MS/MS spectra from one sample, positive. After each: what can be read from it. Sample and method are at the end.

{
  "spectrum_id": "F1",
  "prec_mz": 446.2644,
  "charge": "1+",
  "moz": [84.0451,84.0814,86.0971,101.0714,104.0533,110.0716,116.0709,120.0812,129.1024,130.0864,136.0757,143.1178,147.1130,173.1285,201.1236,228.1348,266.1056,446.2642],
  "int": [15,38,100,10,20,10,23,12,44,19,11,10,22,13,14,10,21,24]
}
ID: Ranked ion formulas (unconfirmed): C24H36N3O5+ (85% of fragment height). The first would be C24H35N3O5 as [M+H]+. Under C24H36N3O5+: assigned ions: 129.1024 C6H13N2O+, 116.0709 C5H10NO2+, 86.0971 C5H12N+, 84.0814 C5H10N+. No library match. RT = 19 s

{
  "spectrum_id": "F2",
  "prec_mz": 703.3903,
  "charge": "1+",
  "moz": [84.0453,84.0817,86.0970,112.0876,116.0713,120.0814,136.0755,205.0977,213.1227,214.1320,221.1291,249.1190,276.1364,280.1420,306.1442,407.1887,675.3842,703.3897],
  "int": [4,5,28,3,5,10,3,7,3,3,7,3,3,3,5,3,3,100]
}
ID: Low-mass fragments fit 136.0755 C8H10NO+, 120.0814 C8H10N+, 116.0713 C5H10NO2+, 112.0876 C5H10N3+, 86.0970 C5H12N+. Commonly read as 120.0814 (phenylalanine immonium), 86.0970 (leucine or isoleucine immonium), though other structures fit. Formula: undetermined. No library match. RT = 26 s

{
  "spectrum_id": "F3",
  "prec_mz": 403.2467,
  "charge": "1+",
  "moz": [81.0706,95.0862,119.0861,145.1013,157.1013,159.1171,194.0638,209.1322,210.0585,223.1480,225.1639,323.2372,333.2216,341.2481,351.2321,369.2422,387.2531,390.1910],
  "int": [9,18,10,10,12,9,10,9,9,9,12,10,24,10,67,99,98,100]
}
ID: Main product ions: 341.2481 C23H33O2+, 323.2372 C23H31O+, 225.1639 C17H21+, 157.1013 C12H13+, 145.1013 C11H13+, 95.0862 C7H11+. Ion formula C24H35O5+; adduct and structure open. RT = 272 s

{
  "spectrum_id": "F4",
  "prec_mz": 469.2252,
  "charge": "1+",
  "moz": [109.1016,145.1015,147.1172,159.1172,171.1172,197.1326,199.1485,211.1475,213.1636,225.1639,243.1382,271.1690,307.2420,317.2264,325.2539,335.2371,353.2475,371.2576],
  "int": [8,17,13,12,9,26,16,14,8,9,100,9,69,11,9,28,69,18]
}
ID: Ion formula probably C24H37O7S+. RT = 301 s

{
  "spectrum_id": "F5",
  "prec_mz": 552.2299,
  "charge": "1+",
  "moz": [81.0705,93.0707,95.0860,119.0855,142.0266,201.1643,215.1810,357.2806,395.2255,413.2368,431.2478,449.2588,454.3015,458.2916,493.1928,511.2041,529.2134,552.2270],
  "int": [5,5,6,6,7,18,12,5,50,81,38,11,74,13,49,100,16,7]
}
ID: Low-mass fragments fit 119.0855 C9H11+, 95.0860 C7H11+, 81.0705 C6H9+. Formula: undetermined. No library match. RT = 356 s

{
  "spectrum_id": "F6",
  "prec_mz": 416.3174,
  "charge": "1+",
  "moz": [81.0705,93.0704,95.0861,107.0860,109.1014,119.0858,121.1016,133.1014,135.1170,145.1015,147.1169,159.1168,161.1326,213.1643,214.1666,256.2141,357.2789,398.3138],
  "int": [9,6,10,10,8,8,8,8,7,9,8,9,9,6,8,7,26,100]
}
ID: Low-mass fragments fit 159.1168 C12H15+, 145.1015 C11H13+, 107.0860 C8H11+, 95.0861 C7H11+, 81.0705 C6H9+. Formula: undetermined. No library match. RT = 366 s

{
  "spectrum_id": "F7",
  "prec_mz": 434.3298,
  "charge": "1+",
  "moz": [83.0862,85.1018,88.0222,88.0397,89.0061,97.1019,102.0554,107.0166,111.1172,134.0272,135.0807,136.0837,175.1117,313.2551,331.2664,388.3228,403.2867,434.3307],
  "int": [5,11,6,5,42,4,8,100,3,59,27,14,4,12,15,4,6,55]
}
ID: Low-mass fragments fit 135.0807 C9H11O+, 102.0554 C4H8NO2+, 85.1018 C6H13+. Ranked ion formulas (unconfirmed): C23H48NO4S+ (73% of fragment height). The first would be C23H47NO4S as [M+H]+. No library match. RT = 383 s

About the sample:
Sample origin: Mus musculus
Mass spectrometer: Q Exactive
Time: day 75
Health: healthy
Method: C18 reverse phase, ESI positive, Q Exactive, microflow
Extract: methanol-water (4:1)
Material: feces
Treatment: iron-deficient diet
Diet phase: returned to normal diet
Data set: 09182020 Mouse diet study microflow
Keywords: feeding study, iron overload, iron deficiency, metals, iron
